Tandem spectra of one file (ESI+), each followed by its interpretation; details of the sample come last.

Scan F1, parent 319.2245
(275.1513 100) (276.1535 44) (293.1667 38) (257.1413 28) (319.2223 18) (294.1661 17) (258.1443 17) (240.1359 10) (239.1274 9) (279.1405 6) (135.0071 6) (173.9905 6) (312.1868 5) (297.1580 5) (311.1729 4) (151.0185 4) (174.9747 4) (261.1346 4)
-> Ion formula C18H32NaO3+; adduct and structure open. Another ion of the same compound would help confirm this. Some main peaks are unassigned, so the spectrum may be mixed. Retention time: 7.0 min.

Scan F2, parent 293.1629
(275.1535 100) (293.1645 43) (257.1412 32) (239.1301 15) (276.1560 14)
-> Mass differences fit 2 H2O to 257.1412, 3 H2O to 239.1301. Formula candidates: C11H25N4O3S+, score 0.21. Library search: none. Retention time: 7.0 min.

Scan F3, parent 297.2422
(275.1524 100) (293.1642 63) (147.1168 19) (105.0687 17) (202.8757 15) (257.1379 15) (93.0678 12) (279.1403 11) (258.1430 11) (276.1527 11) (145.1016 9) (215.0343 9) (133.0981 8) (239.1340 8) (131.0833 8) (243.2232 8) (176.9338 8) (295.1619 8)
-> Ion formula C18H33O3+; adduct and structure open. This scan alone may not settle the call. Some main peaks are unassigned, so the spectrum may be mixed. Retention time: 7.0 min.

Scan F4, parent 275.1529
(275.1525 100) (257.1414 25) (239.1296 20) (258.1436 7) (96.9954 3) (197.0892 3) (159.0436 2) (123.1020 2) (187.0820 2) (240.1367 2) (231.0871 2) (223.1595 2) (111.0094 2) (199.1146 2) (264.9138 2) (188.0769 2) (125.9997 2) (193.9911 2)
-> Mass differences fit H2O to 257.1414. Formula: undetermined. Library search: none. Retention time: 7.0 min.

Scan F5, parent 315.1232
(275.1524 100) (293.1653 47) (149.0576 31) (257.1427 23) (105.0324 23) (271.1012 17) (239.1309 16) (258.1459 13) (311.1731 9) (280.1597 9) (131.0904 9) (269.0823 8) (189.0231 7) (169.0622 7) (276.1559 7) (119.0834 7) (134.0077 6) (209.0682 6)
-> Tentative composition C18H19O5+. This scan alone may not settle the call. Some main peaks are unassigned, so the spectrum may be mixed. Retention time: 7.1 min.

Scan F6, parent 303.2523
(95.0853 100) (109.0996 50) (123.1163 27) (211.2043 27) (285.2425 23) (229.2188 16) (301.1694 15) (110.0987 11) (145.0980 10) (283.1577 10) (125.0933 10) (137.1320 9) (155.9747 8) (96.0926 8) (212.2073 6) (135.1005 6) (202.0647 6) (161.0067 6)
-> A weak lead: MG 14:0, C17H34O4, [M+H]+. This scan alone may not settle the call. Estimated probability 0.67. Retention time: 7.2 min.

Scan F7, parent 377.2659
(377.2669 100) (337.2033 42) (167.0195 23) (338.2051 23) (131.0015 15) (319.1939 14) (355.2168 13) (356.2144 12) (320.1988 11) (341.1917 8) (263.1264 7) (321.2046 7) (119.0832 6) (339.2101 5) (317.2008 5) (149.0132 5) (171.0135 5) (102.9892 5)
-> Tentative composition C21H38NaO4+. Another ion of the same compound would help confirm this. Some main peaks are unassigned, so the spectrum may be mixed. Retention time: 7.6 min.

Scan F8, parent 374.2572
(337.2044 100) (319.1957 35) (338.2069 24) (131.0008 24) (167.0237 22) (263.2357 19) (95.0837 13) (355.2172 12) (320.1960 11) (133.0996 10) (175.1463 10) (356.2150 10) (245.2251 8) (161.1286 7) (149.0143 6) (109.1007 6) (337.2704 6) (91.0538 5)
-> Fragments with one fitting formula: 109.1007 C8H13+, 91.0538 C7H7+. Formula: undetermined. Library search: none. Retention time: 7.7 min.

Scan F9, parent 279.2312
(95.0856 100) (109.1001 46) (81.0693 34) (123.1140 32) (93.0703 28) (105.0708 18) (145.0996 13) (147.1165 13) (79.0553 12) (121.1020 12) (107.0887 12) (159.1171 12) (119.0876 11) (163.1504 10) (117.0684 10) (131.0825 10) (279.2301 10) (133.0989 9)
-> Ion formula C18H31O2+; adduct and structure open. This scan alone may not settle the call. Estimated probability 0.98. Retention time: 7.7 min.

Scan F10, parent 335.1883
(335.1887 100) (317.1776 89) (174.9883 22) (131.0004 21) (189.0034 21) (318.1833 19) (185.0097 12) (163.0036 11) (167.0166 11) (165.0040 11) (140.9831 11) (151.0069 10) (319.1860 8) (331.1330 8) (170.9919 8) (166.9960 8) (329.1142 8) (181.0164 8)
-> Mass differences fit H2O to 317.1776. Formula candidates: C19H28ClN2O+, score 0.08. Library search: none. Retention time: 7.7 min.

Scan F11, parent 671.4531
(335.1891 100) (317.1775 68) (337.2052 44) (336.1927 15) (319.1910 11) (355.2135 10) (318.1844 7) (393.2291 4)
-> Formula candidates: C32H69N2O8P2+, score 0.11. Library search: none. Retention time: 7.7 min.

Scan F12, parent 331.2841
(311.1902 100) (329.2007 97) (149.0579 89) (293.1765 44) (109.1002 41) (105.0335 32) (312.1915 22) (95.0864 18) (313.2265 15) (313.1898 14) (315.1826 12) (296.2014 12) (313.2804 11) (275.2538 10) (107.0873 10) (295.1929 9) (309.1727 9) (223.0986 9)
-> Tentative composition C19H39O4+. Some main peaks are unassigned, so the spectrum may be mixed. Retention time: 7.9 min.

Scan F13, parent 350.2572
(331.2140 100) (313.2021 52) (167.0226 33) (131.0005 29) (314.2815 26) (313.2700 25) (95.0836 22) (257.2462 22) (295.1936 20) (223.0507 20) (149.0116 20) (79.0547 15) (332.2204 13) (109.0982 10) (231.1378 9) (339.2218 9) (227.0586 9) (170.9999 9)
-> Fragments with one fitting formula: 79.0547 C6H7+. Formula: undetermined. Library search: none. Retention time: 8.0 min.

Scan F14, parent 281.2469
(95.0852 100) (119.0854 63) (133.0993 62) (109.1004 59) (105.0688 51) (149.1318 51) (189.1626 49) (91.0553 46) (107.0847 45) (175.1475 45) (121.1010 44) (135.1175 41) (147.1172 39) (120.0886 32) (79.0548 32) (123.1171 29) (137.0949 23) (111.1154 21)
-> Ion formula C18H33O2+; adduct and structure open. This scan alone may not settle the call. Estimated probability 0.98. Retention time: 8.1 min.

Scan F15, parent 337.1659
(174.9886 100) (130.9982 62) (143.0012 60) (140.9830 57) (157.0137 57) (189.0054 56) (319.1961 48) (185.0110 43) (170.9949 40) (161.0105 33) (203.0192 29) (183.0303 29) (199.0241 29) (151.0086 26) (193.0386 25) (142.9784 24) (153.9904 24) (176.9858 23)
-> Reads as metal adduct ion. This scan alone may not settle the call. Estimated probability 0.59. Retention time: 8.1 min.

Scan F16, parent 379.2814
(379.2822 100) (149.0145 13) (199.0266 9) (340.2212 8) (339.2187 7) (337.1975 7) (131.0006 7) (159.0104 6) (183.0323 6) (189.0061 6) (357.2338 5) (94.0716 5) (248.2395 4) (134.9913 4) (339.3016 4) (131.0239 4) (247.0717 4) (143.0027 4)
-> Ion formula C21H40NaO4+; adduct and structure open. Another ion of the same compound would help confirm this. Retention time: 8.1 min.

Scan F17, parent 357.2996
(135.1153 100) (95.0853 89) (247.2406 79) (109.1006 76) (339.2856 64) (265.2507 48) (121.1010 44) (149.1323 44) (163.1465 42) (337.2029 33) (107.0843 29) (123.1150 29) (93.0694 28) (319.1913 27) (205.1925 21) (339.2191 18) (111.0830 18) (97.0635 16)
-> Ion formula C21H41O4+; adduct and structure open. This scan alone may not settle the call. Estimated probability 0.98. Retention time: 8.1 min.

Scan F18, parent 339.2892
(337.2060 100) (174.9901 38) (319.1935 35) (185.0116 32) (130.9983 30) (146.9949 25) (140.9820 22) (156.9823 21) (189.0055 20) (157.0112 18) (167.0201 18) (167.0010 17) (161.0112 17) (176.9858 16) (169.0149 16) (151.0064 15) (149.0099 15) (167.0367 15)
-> Tentative composition C21H39O3+. Another ion of the same compound would help confirm this. Some main peaks are unassigned, so the spectrum may be mixed. Retention time: 8.1 min.

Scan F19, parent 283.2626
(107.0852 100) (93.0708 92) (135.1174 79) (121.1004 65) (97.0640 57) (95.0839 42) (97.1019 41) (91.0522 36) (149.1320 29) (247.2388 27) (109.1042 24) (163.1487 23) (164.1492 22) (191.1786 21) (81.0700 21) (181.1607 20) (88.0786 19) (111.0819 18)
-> Ion formula C18H35O2+; adduct and structure open. This scan alone may not settle the call. Retention time: 8.5 min.

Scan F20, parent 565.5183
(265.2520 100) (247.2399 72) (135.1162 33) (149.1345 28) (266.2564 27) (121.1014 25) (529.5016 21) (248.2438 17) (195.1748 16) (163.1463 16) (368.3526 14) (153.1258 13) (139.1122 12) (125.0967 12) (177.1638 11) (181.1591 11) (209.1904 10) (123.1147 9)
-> Ion formula C36H69O4+; adduct and structure open. Class: Fatty Acyls. This scan alone may not settle the call. Estimated probability 0.97. Retention time: 8.6 min.

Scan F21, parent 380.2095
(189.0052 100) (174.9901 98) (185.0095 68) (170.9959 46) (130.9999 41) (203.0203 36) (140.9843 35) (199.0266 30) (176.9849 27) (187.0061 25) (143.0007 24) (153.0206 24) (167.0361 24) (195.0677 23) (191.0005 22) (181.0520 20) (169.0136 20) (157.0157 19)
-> Reads as metal adduct ion. Estimated probability 0.60. Retention time: 8.6 min.

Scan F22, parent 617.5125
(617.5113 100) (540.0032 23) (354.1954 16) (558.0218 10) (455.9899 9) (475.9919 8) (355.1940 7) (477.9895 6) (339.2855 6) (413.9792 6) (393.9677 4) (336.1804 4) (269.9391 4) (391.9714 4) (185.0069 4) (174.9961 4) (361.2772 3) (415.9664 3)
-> Tentative composition C37H70NaO5+. This scan alone may not settle the call. Retention time: 8.6 min.

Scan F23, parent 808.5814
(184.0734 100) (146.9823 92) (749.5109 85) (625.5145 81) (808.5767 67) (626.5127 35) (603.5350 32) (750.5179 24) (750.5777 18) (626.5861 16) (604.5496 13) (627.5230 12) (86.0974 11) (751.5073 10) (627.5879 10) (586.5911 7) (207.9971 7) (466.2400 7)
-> Tentative composition C44H84NNaO8P+. Class: Glycerophospholipids. This scan alone may not settle the call. Estimated probability 0.82. Retention time: 8.6 min.

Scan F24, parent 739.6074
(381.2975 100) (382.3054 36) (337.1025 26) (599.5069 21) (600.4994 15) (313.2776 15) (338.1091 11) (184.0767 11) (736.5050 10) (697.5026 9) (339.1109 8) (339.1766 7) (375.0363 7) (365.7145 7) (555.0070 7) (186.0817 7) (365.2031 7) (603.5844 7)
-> Ion formula C42H84NaO8+; adduct and structure open. This scan alone may not settle the call. Estimated probability 0.94. Retention time: 8.7 min.

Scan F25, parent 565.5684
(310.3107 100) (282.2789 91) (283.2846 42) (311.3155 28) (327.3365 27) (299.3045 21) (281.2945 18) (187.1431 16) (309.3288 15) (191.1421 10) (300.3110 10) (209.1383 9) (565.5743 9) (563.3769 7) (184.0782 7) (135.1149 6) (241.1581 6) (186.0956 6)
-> Tentatively N-[2-(hexadecanoylamino)ethyl]octadecanamide, CCCCCCCCCCCCCCCCCC(=O)NCCNC(=O)CCCCCCCCCCCCCCC or a related isomer (C36H72N2O2, [M+H]+). This scan alone may not settle the call. Estimated probability 0.69. Retention time: 9.1 min.
Structure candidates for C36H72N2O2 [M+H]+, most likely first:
N-[2-(hexadecanoylamino)ethyl]octadecanamide, CCCCCCCCCCCCCCCCCC(=O)NCCNC(=O)CCCCCCCCCCCCCCC: 69%
none of these: 31%

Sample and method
Organism or sample type: Homo sapiens
Instrument: maXis
Study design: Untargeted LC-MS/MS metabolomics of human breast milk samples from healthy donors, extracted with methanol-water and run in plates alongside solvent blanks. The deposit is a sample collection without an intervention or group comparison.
Material: breast milk
Method: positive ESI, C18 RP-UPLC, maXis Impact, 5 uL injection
Clinical group: healthy
Extract: methanol-water (4:1)
Accession: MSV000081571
